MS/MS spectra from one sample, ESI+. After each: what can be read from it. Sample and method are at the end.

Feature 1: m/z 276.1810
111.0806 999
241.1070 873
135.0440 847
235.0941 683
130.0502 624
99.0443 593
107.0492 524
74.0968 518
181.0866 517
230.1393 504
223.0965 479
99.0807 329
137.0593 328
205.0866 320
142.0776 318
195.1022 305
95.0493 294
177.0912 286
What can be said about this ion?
Ion C13H26NO5+, likely [M+H]+ of C13H25NO5; structure open. A better scan would help confirm this. Estimated probability 0.73. Eluted at 83 s.
Peaks: m/z 230.1393 C11H20NO4+ (loss of C2H6O); m/z 195.1022 C11H15O3+ (loss of C2H11NO2); m/z 181.0866 C10H13O3+ (loss of C3H13NO2); m/z 177.0912 C11H13O2+ (loss of C2H13NO3); m/z 142.0776 C11H10+•; m/z 137.0593 C8H9O2+; m/z 135.0440 C8H7O2+; m/z 130.0502 C5H8NO3+; m/z 111.0806 C7H11O+; m/z 107.0492 C7H7O+; m/z 99.0807 C6H11O+; m/z 99.0443 C5H7O2+; m/z 95.0493 C6H7O+; m/z 74.0968 C4H12N+

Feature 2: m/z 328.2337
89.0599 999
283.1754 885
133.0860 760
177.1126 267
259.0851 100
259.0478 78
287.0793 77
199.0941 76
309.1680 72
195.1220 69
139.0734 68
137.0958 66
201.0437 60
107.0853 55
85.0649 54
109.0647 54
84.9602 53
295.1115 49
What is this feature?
[M+NH4]+ of C14H30O7; best candidate, uncertain: CCOCCOCCOCCOCCOCCOCCO. Likely class: Organooxygen compounds. Estimated probability 0.60. Eluted at 85 s.
Peaks: m/z 283.1754 C12H27O7+ (loss of C2H7N); m/z 195.1220 C8H19O5+; m/z 177.1126 C8H17O4+; m/z 137.0958 C9H13O+; m/z 109.0647 C7H9O+; m/z 107.0853 C8H11+; m/z 89.0599 C4H9O2+; m/z 85.0649 C5H9O+
Candidates for C14H30O7 [M+NH4]+, with the chance of each: CCOCCOCCOCCOCCOCCOCCO: 60%; none of these: 40%

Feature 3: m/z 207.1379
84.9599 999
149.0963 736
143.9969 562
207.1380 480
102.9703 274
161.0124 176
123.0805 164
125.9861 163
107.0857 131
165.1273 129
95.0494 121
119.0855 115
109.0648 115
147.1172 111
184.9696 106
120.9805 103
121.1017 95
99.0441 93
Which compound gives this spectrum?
The ion is C13H19O2+. Eluted at 85 s.

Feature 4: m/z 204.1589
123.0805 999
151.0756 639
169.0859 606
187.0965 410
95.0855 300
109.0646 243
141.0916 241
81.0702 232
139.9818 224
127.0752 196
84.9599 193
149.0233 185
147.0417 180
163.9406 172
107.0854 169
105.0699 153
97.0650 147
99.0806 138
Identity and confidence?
Ion C10H22NO3+, likely [M+NH4]+ of C10H18O3; structure open. Estimated probability 0.86. Eluted at 86 s.
Peaks: m/z 141.0916 C8H13O2+ (loss of C2H9NO); m/z 127.0752 C7H11O2+ (loss of C3H11NO); m/z 109.0646 C7H9O+ (loss of C3H13NO2); m/z 107.0854 C8H11+ (loss of C2H11NO3); m/z 105.0699 C8H9+ (loss of C2H13NO3); m/z 99.0806 C6H11O+; m/z 97.0650 C6H9O+; m/z 95.0855 C7H11+; m/z 81.0702 C6H9+

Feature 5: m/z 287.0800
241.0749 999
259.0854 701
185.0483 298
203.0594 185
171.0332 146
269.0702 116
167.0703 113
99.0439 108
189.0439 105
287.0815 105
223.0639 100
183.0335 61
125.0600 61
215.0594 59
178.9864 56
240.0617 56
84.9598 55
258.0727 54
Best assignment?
Reads as metal adduct ion. Estimated probability 0.51. Eluted at 86 s.

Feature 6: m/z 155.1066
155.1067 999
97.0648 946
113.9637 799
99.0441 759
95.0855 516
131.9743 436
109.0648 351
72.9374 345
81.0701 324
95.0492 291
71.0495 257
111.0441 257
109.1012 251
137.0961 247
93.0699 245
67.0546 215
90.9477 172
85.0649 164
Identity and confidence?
Ion C9H15O2+, likely [M+H]+ of C9H14O2; structure open. Estimated probability 0.85. Eluted at 88 s.
Peaks: m/z 155.1067 precursor; m/z 137.0961 C9H13O+ (loss of H2O); m/z 111.0441 C6H7O2+ (loss of C3H8); m/z 109.1012 C8H13+ (loss of CH2O2); m/z 109.0648 C7H9O+ (loss of C2H6O); m/z 99.0441 C5H7O2+ (loss of C4H8); m/z 97.0648 C6H9O+ (loss of C3H6O); m/z 95.0855 C7H11+ (loss of C2H4O2); m/z 95.0492 C6H7O+ (loss of C3H8O); m/z 93.0699 C7H9+ (loss of C2H6O2); m/z 85.0649 C5H9O+ (loss of C4H6O); m/z 81.0701 C6H9+ (loss of C3H6O2); m/z 71.0495 C4H7O+ (loss of C5H8O); m/z 67.0546 C5H7+ (loss of C4H8O2)

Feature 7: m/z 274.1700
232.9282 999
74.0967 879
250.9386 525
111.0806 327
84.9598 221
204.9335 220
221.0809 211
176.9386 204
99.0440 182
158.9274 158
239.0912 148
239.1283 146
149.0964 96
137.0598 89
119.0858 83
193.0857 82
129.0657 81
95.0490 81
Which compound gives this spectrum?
By mass alone: 111.0806 C7H11O+, 74.0967 C4H12N+. Formula: undetermined. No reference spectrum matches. Eluted at 88 s.

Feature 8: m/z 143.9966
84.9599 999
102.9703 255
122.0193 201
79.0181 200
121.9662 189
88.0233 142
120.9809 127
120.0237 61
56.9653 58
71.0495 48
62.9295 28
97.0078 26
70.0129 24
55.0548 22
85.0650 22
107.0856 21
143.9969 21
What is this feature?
Reads as inorganic or metal-containing ion. A better scan would help confirm this. Estimated probability 0.78. Eluted at 89 s.

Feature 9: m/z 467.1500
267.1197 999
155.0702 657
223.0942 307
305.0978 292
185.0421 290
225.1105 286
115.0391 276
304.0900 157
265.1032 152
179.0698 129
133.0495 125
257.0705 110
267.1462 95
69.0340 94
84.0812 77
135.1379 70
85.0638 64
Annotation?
Neutral losses: C6H10O5 to 305.0978. By mass alone: 115.0391 C5H7O3+, 84.0812 C5H10N+, 69.0340 C4H5O+. Formula: undetermined. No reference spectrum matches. Eluted at 89 s.

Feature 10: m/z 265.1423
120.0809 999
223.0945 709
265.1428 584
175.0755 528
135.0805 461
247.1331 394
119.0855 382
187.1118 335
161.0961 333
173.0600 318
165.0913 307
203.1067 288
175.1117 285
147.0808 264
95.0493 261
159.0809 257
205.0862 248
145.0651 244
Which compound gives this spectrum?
Neutral losses: H2O to 247.1331, C3H6 to 223.0945, C6H10O4 to 119.0855. By mass alone: 120.0809 C8H10N+, 119.0855 C9H11+, 95.0493 C6H7O+. Commonly read as 120.0809 (phenylalanine immonium), though other structures fit. Formula: undetermined. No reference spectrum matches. Eluted at 90 s.

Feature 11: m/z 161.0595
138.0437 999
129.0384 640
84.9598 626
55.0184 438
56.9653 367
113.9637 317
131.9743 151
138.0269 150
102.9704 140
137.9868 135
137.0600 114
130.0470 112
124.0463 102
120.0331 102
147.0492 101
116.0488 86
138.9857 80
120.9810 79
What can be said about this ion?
Best ion formula, uncertain: C10H9O2+. This ion alone may not settle the call. Some main peaks are unassigned, so the spectrum may be mixed. Eluted at 90 s.

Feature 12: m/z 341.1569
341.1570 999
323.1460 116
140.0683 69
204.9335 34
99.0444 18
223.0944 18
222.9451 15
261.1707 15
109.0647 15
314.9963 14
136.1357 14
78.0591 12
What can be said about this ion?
Best ion formula, uncertain: C15H26NaO7+. Estimated probability 0.51. Eluted at 92 s.
Peaks: m/z 341.1570 precursor; m/z 323.1460 C15H24NaO6+ (loss of H2O); m/z 261.1707 C13H25O5+ (loss of C2HNaO2); m/z 223.0944 C10H16NaO4+; m/z 109.0647 C7H9O+; m/z 99.0444 C5H7O2+

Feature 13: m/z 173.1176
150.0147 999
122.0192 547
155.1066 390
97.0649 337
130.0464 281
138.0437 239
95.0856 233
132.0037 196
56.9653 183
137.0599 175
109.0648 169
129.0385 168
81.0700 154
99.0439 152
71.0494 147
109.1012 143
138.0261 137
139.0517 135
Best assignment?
Ion C9H17O3+, likely [M+H]+ of C9H16O3; structure open. Some main peaks are unassigned, so the spectrum may be mixed. Eluted at 92 s.

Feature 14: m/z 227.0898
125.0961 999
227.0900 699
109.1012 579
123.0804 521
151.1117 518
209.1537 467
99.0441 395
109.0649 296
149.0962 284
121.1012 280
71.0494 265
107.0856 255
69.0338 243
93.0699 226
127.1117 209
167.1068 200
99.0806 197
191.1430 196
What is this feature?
Ion C9H16NaO5+, likely [M+Na]+ of C9H16O5; structure open. This ion alone may not settle the call. Estimated probability 0.89. Eluted at 93 s.
Peaks: m/z 227.0900 precursor; m/z 109.1012 C8H13+; m/z 109.0649 C7H9O+; m/z 107.0856 C8H11+; m/z 99.0806 C6H11O+; m/z 99.0441 C5H7O2+; m/z 93.0699 C7H9+; m/z 71.0494 C4H7O+; m/z 69.0338 C4H5O+

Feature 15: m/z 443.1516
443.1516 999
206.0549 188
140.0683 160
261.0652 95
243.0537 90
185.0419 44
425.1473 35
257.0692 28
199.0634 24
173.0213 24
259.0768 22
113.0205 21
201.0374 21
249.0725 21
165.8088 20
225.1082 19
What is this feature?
Best ion formula, uncertain: C18H28NaO11+. Eluted at 93 s.

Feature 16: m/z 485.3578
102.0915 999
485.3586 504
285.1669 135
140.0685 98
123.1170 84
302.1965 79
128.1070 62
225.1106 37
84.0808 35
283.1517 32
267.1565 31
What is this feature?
Likely CC1(C)CC(OC(=O)CCC(=O)OC2CC(C)(C)N(CCO)C(C)(C)C2)CC(C)(C)N1CCO (C26H48N2O6, [M+H]+). Likely class: Piperidines. Estimated probability 0.71. Eluted at 94 s.
Peaks: m/z 485.3586 precursor; m/z 302.1965 C15H28NO5+ from *OC(=O)CCC(=O)OC1CC(C)(C)N(CCO)C(C)(C)C1; m/z 128.1070 C7H14NO+; m/z 123.1170 C9H15+; m/z 102.0915 C5H12NO+
Candidates for C26H48N2O6 [M+H]+, with the chance of each: CC1(C)CC(OC(=O)CCC(=O)OC2CC(C)(C)N(CCO)C(C)(C)C2)CC(C)(C)N1CCO: 71%; CCON1C(C)(C)CC(OC(=O)CCC(=O)OC2CC(C)(C)N(OCC)C(C)(C)C2)CC1(C)C: 4%; none of these: 25%

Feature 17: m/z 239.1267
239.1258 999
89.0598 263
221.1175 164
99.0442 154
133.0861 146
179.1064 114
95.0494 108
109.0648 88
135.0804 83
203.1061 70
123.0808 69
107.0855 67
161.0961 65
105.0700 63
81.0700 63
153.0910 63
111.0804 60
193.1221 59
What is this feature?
Neutral losses: H2O to 221.1175, 2 H2O to 203.1061, C2H4O2 to 179.1064, C5H8O4 to 107.0855. Candidate ion formulas, none certain: C13H19O4+ 0.89. If right, neutral C13H18O4, [M+H]+. Assuming C13H19O4+: peaks explained: 221.1175 C13H17O3+, 203.1061 C13H15O2+, 193.1221 C12H17O2+, 179.1064 C11H15O2+, 161.0961 C11H13O+, 153.0910 C9H13O2+, 111.0804 C7H11O+, 109.0648 C7H9O+, 107.0855 C8H11+, 105.0700 C8H9+, 99.0442 C5H7O2+, 95.0494 C6H7O+, 89.0598 C4H9O2+, 81.0700 C6H9+. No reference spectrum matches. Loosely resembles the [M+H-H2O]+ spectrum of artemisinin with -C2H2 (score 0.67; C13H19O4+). Eluted at 94 s.

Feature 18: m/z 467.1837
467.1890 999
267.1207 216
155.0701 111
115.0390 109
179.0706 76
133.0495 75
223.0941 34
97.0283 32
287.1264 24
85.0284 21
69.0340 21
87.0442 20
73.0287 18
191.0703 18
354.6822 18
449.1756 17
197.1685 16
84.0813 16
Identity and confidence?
By mass alone: 115.0390 C5H7O3+, 87.0442 C4H7O2+, 85.0284 C4H5O2+, 84.0813 C5H10N+, 73.0287 C3H5O2+, 69.0340 C4H5O+. Candidate ion formulas, none certain: C22H31N2O7S+ 0.27. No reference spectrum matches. Eluted at 95 s.

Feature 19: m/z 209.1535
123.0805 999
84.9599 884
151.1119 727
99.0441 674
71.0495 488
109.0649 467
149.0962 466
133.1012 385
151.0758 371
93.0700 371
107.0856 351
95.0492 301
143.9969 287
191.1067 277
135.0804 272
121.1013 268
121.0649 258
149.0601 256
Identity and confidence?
Ion C13H21O2+, likely [M+H]+ of C13H20O2; structure open. Estimated probability 0.81. Eluted at 96 s.
Peaks: m/z 151.1119 C10H15O+ (loss of C3H6O); m/z 151.0758 C9H11O2+ (loss of C4H10); m/z 149.0962 C10H13O+ (loss of C3H8O); m/z 121.0649 C8H9O+ (loss of C5H12O); m/z 109.0649 C7H9O+; m/z 107.0856 C8H11+; m/z 99.0441 C5H7O2+; m/z 95.0492 C6H7O+; m/z 93.0700 C7H9+; m/z 71.0495 C4H7O+

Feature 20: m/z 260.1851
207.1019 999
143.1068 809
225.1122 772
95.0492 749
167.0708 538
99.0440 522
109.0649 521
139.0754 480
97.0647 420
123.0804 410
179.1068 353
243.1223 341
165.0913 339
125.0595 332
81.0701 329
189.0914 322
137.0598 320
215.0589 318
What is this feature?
Ion C13H26NO4+, likely [M+NH4]+ of C13H22O4; structure open. A better scan would help confirm this. Estimated probability 0.76. Eluted at 96 s.
Peaks: m/z 179.1068 C11H15O2+ (loss of C2H11NO2); m/z 165.0913 C10H13O2+ (loss of C3H13NO2); m/z 143.1068 C8H15O2+; m/z 139.0754 C8H11O2+; m/z 137.0598 C8H9O2+; m/z 125.0595 C7H9O2+; m/z 109.0649 C7H9O+; m/z 99.0440 C5H7O2+; m/z 97.0647 C6H9O+; m/z 95.0492 C6H7O+; m/z 81.0701 C6H9+

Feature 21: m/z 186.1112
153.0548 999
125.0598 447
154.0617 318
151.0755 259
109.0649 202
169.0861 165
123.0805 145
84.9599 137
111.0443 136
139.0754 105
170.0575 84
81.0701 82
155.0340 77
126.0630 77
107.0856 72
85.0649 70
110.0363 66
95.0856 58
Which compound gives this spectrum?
Ion C9H16NO3+, likely [M+NH4]+ of C9H12O3; structure open. Estimated probability 0.75. Eluted at 97 s.
Peaks: m/z 169.0861 C9H13O3+ (loss of NH3); m/z 154.0617 C8H10O3+•; m/z 151.0755 C9H11O2+ (loss of H2O + NH3); m/z 139.0754 C8H11O2+ (loss of CH5NO); m/z 125.0598 C7H9O2+ (loss of C2H7NO); m/z 111.0443 C6H7O2+ (loss of C3H9NO); m/z 109.0649 C7H9O+ (loss of C2H7NO2); m/z 107.0856 C8H11+ (loss of CH5NO3); m/z 95.0856 C7H11+ (loss of C2H5NO3); m/z 85.0649 C5H9O+; m/z 81.0701 C6H9+
Candidates for C9H12O3 [M+NH4]+, with the chance of each: 1,2,3-trimethoxybenzene, COc1cccc(OC)c1OC: 6%; 1,2,4-Trimethoxybenzene, COc1ccc(OC)c(OC)c1: 4%; none of these: 90%

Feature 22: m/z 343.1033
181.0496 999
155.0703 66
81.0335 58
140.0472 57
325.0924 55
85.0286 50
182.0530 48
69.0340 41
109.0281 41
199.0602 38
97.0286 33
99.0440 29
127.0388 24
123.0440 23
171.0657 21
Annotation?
Tentatively COc1cc(C(=O)OCC2OC(O)C(O)C(O)C2O)cc(OC)c1O or a related isomer (C15H20O10, [M+H-H2O]+). Likely class: Tannins. Estimated probability 0.59. Eluted at 97 s.
Peaks: m/z 325.0924 C15H17O8+ (loss of H2O); m/z 181.0496 C9H9O4+; m/z 155.0703 C8H11O3+; m/z 109.0281 C6H5O2+; m/z 85.0286 C4H5O2+; m/z 81.0335 C5H5O+; m/z 69.0340 C4H5O+
Candidates for C15H20O10 [M+H-H2O]+, with the chance of each: COc1cc(C(=O)OCC2OC(O)C(O)C(O)C2O)cc(OC)c1O: 59%; Benzoic acid + 1O, 2MeO, O-Hex, COc1cc(C(=O)OC2OC(CO)C(O)C(O)C2O)cc(OC)c1O: 5%; none of these: 36%

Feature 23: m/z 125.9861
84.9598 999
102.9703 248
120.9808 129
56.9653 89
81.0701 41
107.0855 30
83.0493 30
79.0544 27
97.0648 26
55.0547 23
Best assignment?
Reads as calcium adduct ion (CaC3H4NO2+). Estimated probability 0.65. Eluted at 100 s.

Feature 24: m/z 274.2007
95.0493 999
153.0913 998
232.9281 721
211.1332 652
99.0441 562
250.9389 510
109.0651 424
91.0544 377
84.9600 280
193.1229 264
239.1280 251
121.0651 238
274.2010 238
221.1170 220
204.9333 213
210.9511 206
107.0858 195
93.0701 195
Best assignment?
The ion is C14H28NO4+. A better scan would help confirm this. Estimated probability 0.95. Eluted at 100 s.
Peaks: m/z 274.2010 precursor; m/z 211.1332 C12H19O3+ (loss of C2H9NO); m/z 193.1229 C12H17O2+ (loss of C2H11NO2); m/z 121.0651 C8H9O+; m/z 109.0651 C7H9O+; m/z 107.0858 C8H11+; m/z 99.0441 C5H7O2+; m/z 95.0493 C6H7O+; m/z 93.0701 C7H9+; m/z 91.0544 C7H7+

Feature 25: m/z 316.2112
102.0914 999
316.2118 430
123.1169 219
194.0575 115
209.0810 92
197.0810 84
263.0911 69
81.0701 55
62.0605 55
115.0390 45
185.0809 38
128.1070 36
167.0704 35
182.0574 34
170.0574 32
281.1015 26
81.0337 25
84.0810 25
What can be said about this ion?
Tentatively COC(=O)CCC(=O)OCCN1C(C)(C)CC(O)CC1(C)C or a related isomer (C16H29NO5, [M+H]+). A better scan would help confirm this. Estimated probability 0.51. Eluted at 101 s.
Peaks: m/z 316.2118 precursor; m/z 123.1169 C9H15+; m/z 115.0390 C5H7O3+; m/z 102.0914 C5H12NO+; m/z 81.0701 C6H9+; m/z 62.0605 C2H8NO+
Candidates for C16H29NO5 [M+H]+, with the chance of each: COC(=O)CCC(=O)OCCN1C(C)(C)CC(O)CC1(C)C: 36%; C=C(CC(=O)OC)OOCCN1C(C)(C)CC(O)CC1(C)C: 4%; none of these: 60%

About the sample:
Species: Homo sapiens
MS platform: Q Exactive
Preparation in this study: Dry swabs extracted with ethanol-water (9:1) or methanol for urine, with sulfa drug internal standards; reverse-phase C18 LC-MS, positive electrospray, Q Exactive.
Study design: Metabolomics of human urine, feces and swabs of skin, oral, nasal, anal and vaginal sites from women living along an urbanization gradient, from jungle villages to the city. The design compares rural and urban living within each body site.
Run details: clinical group: healthy; method: C18 positive ESI, Q Exactive; material: vagina; extract: ethanol-water (9:1)
Dataset: Amerindians UrbanizationGradient
